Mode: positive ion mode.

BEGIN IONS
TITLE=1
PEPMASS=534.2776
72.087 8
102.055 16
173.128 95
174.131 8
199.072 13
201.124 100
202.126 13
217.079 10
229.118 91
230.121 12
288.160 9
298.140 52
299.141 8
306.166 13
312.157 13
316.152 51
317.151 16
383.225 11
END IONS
Ion C22H40N5O10+, likely [M+H]+ of C22H39N5O10; structure open. Estimated probability 0.94. Retention time: 85 s.
Structure candidates for C22H39N5O10 [M+H]+, most likely first: CC(C)CC(NC(=O)C(CO)NC(=O)C(CCC(=O)O)NC(=O)C(N)C(C)C)C(=O)NC(CO)C(=O)O (in silico) 6% | CCC(C)C(NC(=O)C(CO)NC(=O)C(CCC(=O)O)NC(=O)C(N)C(C)C)C(=O)NC(CO)C(=O)O (in silico) 4% | other 90%
Peak assignments: m/z 102.055 C4H8NO2+ | m/z 173.128 C8H17N2O2+ | m/z 199.072 C8H11N2O4+ | m/z 229.118 C10H17N2O4+ | m/z 288.160 C17H22NO3+ | m/z 298.140 C13H20N3O5+ | m/z 306.166 C12H24N3O6+ | m/z 312.157 C16H24O6+• | m/z 316.152 C15H24O7+•

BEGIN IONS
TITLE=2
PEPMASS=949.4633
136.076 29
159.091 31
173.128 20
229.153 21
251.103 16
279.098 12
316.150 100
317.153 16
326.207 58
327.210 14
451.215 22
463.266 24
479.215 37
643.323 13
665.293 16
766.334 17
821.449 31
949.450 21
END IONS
By mass alone: 173.128 C8H17N2O2+, 159.091 C10H11N2+. Commonly read as 159.091 (tryptophan immonium), though other structures fit. Retention time: 269 s.

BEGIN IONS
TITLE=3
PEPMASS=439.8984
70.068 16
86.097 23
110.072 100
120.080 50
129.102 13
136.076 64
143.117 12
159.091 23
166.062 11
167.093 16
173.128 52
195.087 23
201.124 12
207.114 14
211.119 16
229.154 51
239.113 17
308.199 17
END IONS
By mass alone: 173.128 C8H17N2O2+, 159.091 C10H11N2+, 136.076 C8H10NO+, 86.097 C5H12N+. Commonly read as 159.091 (tryptophan immonium), 136.076 (tyrosine immonium), 86.097 (leucine or isoleucine immonium), though other structures fit. Retention time: 170 s.

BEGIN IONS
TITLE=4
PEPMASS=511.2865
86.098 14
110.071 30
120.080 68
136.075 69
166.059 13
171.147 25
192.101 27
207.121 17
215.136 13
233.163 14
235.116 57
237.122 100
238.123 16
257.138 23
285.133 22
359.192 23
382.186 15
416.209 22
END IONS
By mass alone: 110.071 C5H8N3+. Commonly read as 110.071 (histidine immonium), though other structures fit. Retention time: 226 s.

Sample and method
Source: Mus musculus
Instrument: impact
Preparation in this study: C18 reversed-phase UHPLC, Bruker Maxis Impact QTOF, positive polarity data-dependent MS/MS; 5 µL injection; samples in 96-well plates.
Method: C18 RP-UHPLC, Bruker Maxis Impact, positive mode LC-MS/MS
